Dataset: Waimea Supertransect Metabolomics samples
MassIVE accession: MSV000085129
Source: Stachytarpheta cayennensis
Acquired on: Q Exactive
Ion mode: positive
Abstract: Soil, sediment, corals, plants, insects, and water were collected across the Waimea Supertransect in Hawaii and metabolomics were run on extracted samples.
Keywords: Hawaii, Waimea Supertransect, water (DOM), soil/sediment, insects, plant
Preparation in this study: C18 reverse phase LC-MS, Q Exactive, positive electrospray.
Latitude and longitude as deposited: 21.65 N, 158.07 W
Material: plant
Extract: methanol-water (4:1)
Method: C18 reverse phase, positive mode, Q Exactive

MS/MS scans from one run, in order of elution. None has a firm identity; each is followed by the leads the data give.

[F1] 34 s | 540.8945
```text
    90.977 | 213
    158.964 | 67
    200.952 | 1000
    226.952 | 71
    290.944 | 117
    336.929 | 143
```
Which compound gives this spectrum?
Likely inorganic or metal-containing ion. Estimated probability 0.80.

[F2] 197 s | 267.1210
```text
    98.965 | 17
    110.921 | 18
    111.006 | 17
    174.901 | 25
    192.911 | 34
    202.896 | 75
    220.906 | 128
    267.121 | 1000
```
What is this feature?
Likely inorganic or metal-containing ion. Estimated probability 0.80.

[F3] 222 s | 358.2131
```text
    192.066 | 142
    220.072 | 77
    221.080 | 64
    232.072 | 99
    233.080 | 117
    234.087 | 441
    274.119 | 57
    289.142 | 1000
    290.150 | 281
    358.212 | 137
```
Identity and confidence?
Neutral losses: C5H8 to 290.150. Formula candidates: C20H28N3O3+ 0.89. Top candidate: [M+H]+ of C20H27N3O3. If C20H28N3O3+: fragments: 290.150 C15H20N3O3+, 274.119 C14H16N3O3+, 234.087 C11H12N3O3+, 232.072 C11H10N3O3+, 220.072 C10H10N3O3+, 192.066 C10H10NO3+. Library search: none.

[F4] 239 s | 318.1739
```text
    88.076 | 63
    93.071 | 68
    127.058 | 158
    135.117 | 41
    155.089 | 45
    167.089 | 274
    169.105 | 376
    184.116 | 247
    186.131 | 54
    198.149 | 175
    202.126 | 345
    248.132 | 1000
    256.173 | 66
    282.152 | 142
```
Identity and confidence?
Ion C15H28NO4S+, likely [M+H]+ of C15H27NO4S; structure open. Estimated probability 0.87.
Fragment ions: 282.152 = C15H24NO2S+ loss of 2 H2O; 248.132 = C11H22NO3S+ loss of C4H6O; 202.126 = C10H20NOS+; 198.149 = C11H20NO2+; 186.131 = C10H20NS+; 184.116 = C10H18NS+; 169.105 = C10H17S+; 167.089 = C10H15S+; 155.089 = C9H15S+; 135.117 = C10H15+; 127.058 = C7H11S+; 93.071 = C7H9+; 88.076 = C4H10NO+

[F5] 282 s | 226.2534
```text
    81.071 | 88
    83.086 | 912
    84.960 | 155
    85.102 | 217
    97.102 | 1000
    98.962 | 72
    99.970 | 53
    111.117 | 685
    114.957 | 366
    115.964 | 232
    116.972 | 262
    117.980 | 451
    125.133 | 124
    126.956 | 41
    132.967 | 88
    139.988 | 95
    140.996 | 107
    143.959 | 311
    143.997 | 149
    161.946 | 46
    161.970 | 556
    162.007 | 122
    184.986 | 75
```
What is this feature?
Formula candidates: C15H32N+ 0.48. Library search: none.

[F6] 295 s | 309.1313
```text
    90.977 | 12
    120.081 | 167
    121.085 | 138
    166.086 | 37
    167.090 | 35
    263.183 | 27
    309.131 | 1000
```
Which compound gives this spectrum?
No confident formula. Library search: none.

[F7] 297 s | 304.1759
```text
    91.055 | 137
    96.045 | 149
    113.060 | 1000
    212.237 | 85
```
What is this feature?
[M+NH4]+ of C14H22O6, probably C=C(C)C(=O)OCCOCCOCCOC(=O)C(=C)C. Likely class: Carboxylic acids and derivatives. Estimated probability 0.73.
Chance of each structure for C14H22O6 [M+NH4]+: C=C(C)C(=O)OCCOCCOCCOC(=O)C(=C)C 73%; none of these 27%
Fragment ions: 113.060 = C6H9O2+ from *CCOC(=O)C(=C)C; 91.055 = C7H7+

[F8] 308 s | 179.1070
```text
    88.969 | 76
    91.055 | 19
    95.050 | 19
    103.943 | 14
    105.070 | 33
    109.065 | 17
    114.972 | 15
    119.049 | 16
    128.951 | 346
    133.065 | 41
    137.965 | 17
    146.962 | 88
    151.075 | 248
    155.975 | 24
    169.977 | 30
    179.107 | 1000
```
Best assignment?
Ion C11H15O2+, likely [M+H]+ of C11H14O2; structure open.

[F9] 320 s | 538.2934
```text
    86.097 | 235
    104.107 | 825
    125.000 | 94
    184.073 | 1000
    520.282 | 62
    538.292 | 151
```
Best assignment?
Tentative composition C26H46NNaO7P+. Likely class: Glycerophospholipids. Estimated probability 0.79.
Fragment ions: 538.292 = C26H46NNaO7P+ (precursor); 520.282 = C26H44NNaO6P+ loss of H2O; 104.107 = C5H14NO+; 86.097 = C5H12N+

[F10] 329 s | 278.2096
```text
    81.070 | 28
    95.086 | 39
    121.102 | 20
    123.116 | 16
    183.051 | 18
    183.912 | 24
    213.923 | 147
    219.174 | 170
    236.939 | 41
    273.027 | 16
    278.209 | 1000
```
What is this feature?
No confident formula. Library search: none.

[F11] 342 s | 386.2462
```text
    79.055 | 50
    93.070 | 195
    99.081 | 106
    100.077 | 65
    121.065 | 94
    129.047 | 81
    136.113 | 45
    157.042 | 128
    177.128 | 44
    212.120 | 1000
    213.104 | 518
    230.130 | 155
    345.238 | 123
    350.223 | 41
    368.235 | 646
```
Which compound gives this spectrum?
Formula candidates: C20H37NO4P+ 0.41. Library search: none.

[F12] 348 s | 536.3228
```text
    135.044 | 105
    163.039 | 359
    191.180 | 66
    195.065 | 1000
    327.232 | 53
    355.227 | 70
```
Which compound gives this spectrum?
Tentative composition C29H46NO8+. Estimated probability 0.61.
Fragment ions: 355.227 = C23H31O3+; 327.232 = C22H31O2+; 195.065 = C10H11O4+; 191.180 = C14H23+; 163.039 = C9H7O3+; 135.044 = C8H7O2+

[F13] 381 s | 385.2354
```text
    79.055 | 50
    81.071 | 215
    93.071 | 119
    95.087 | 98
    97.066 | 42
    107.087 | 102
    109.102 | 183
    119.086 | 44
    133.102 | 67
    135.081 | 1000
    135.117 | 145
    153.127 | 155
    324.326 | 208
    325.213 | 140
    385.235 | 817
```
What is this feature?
No confident formula. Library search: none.

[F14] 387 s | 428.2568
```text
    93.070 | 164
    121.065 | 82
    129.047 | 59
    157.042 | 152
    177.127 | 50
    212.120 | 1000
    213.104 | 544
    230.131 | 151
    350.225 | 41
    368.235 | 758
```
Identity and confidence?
Neutral losses: C2H4O2 to 368.235. Formula candidates: C22H39NO5P+ 0.77. Top candidate: [M+H]+ of C22H38NO5P. If C22H39NO5P+: fragment formulas: 368.235 C20H35NO3P+, 121.065 C8H9O+, 93.070 C7H9+. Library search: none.

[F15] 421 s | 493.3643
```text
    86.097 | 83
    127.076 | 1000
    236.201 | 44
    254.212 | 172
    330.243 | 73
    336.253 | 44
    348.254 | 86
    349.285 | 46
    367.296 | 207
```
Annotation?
Ion C28H49N2O5+, likely [M+H]+ of C28H48N2O5; structure open. Likely class: Carboxylic acids and derivatives. Estimated probability 0.73.
Fragment ions: 367.296 = C21H39N2O3+; 349.285 = C21H37N2O2+; 348.254 = C21H34NO3+; 336.253 = C20H34NO3+; 330.243 = C21H32NO2+; 254.212 = C15H28NO2+; 236.201 = C15H26NO+; 127.076 = C7H11O2+; 86.097 = C5H12N+

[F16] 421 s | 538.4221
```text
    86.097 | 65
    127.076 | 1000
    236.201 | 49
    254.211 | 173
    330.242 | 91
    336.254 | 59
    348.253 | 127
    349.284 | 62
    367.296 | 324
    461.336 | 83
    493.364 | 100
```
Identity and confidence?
Formula candidates: C30H56N3O5+ 0.41. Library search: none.

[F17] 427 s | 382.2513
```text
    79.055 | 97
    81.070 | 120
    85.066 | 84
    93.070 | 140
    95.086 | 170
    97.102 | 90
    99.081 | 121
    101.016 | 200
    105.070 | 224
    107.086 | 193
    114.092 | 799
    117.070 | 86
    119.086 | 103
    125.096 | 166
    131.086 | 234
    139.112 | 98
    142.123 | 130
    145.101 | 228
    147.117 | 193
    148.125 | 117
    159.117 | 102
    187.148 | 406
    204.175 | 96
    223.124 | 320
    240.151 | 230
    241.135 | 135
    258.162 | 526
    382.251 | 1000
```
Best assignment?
No confident formula. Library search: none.

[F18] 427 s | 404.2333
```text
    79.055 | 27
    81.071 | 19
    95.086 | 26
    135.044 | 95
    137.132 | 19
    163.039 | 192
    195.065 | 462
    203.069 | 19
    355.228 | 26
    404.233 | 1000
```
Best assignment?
No confident formula. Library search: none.

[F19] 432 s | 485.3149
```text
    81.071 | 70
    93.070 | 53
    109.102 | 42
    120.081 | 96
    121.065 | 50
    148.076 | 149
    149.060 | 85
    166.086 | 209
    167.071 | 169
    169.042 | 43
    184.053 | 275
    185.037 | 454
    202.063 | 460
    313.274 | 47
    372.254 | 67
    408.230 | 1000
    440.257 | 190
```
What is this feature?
Neutral losses: C2H7N to 440.257. No confident formula. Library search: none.
